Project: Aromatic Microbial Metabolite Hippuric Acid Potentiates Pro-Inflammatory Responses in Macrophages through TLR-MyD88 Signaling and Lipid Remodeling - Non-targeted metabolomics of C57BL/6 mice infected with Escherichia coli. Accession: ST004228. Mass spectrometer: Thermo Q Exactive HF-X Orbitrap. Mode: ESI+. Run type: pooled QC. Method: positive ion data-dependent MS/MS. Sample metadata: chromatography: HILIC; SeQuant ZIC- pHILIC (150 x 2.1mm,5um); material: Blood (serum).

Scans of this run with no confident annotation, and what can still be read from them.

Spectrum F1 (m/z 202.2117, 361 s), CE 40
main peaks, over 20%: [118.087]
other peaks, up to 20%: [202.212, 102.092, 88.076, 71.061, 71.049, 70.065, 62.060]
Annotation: No annotation.

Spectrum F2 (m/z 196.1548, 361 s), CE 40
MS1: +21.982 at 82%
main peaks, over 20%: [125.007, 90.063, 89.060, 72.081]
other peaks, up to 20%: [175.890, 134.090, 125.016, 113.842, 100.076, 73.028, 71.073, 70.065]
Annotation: Ion formula probably C8H22NO4+. This spectrum alone may not be enough to confirm it.

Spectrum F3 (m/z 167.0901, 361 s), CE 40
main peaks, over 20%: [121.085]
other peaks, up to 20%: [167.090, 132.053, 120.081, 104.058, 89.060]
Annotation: The ion is C9H12NO2+. The selected precursor is its M+1 isotope peak.

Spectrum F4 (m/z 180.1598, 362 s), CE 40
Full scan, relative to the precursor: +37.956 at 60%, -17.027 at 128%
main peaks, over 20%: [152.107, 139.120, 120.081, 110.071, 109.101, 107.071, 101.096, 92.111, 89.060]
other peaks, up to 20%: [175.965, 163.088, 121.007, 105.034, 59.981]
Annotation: Fragments: 107.071 C4H11O3+, 89.060 C4H9O2+. Ion formula probably C8H22NO3+.

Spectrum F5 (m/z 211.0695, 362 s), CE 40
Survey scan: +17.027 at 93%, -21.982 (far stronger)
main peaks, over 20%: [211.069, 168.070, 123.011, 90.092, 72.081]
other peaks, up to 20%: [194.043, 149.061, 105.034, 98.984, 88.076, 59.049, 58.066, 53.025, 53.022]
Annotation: Fragments: 90.092 C4H12NO+, 72.081 C4H10N+. The ion is C7H12N2NaO4+. Class: Carboxylic acids and derivatives.

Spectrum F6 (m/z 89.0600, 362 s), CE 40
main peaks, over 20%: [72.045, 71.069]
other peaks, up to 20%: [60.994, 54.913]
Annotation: Ion formula probably C4H9O2+. Some main peaks are unassigned, so the spectrum may be mixed.

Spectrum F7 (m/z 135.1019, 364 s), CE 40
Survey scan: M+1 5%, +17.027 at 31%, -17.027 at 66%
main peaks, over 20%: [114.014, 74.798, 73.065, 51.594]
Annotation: The ion is C6H15O3+. A better scan would help confirm this. Some main peaks are unassigned, so the spectrum may be mixed.

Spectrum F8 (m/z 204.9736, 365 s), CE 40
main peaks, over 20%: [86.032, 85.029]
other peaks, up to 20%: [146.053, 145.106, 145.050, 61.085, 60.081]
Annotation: Unassigned. The spectrum may be mixed.
